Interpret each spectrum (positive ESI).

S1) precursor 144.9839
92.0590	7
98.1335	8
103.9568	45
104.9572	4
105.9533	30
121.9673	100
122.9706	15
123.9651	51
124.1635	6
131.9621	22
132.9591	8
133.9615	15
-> Likely inorganic or metal-containing ion. Observed at 13.4 min.

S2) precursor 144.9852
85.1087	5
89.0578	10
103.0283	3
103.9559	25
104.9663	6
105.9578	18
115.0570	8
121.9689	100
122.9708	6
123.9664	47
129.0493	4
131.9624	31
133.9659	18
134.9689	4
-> Likely inorganic or metal-containing ion. Observed at 11.8 min.

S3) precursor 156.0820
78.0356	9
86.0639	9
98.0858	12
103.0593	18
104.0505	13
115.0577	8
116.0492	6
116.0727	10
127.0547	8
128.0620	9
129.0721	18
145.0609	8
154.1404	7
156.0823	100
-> Best ion formula, uncertain: C11H10N+. Observed at 13.7 min.

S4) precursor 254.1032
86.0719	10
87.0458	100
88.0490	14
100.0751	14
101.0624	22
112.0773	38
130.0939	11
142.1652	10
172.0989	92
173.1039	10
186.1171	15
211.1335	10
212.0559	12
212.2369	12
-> Precursor loses C3H6 to 212.0559. Tentative formulas, best first: C12H16NO5+, score 0.62. Under C12H16NO5+: main product ions: 212.0559 C9H10NO5+, 172.0989 C8H14NO3+, 112.0773 C6H10NO+, 100.0751 C5H10NO+, 87.0458 C4H7O2+. Observed at 12.3 min.

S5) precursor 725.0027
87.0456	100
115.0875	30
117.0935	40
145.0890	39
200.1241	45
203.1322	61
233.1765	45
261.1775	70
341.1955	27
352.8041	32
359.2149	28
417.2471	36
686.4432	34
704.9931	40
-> Precursor loses HF to 704.9931. By mass alone: 115.0875 C5H11N2O+, 87.0456 C4H7O2+. Observed at 9.6 min.

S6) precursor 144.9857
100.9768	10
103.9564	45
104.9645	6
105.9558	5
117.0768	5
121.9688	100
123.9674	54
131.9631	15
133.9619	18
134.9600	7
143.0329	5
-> Likely inorganic or metal-containing ion. Observed at 10.7 min.

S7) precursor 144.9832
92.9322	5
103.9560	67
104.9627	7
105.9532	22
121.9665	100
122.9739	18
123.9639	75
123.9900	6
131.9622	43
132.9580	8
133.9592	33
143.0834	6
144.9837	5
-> Likely inorganic or metal-containing ion. Observed at 13.9 min.

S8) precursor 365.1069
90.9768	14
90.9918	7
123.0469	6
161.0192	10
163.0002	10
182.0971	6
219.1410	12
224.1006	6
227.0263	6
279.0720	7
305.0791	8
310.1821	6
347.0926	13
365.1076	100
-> Best ion formula, uncertain: C12H22NaO11+. A better scan would help confirm this. Observed at 13.8 min.

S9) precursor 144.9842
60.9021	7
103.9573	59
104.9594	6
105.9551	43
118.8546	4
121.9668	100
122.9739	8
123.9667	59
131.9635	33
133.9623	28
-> Likely inorganic or metal-containing ion. Observed at 12.9 min.

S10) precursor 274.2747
88.0793	2
102.0913	6	C5H12NO+
106.0874	6	C4H12NO2+
178.9263	3
199.1127	2
212.2358	3	C14H30N+ loss of C2H6O2
230.2490	3	C14H32NO+ loss of C2H4O
231.2562	4
238.2554	3	C16H32N+ loss of 2 H2O
251.9653	3
256.2631	19	C16H34NO+ loss of H2O
257.2711	7
258.2708	2
274.2744	100	C16H36NO2+ precursor
-> Best ion formula, uncertain: C16H36NO2+. Observed at 5.3 min.
Candidates, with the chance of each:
Palmitic acid, CCCCCCCCCCCCCCCC(=O)O as [M+NH4]+: 0.25
Lauryldiethanolamine, CCCCCCCCCCCCN(CCO)CCO as [M+H]+: 0.06
not listed: 0.69

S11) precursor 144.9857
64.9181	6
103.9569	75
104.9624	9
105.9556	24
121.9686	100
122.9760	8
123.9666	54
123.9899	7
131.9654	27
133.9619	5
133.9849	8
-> Likely inorganic or metal-containing ion. Observed at 11.2 min.

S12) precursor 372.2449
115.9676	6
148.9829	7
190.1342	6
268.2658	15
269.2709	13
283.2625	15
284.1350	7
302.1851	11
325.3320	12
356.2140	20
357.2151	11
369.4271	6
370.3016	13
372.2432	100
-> Best ion formula, uncertain: C25H30N3+. A better scan would help confirm this. Observed at 13.9 min.

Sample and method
Mass spectrometer: maXis
This injection: method: RPLC positive mode, maXis impact HD; run type: blank
Project: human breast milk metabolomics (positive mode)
Keywords: breast milk, prenatal, drugs
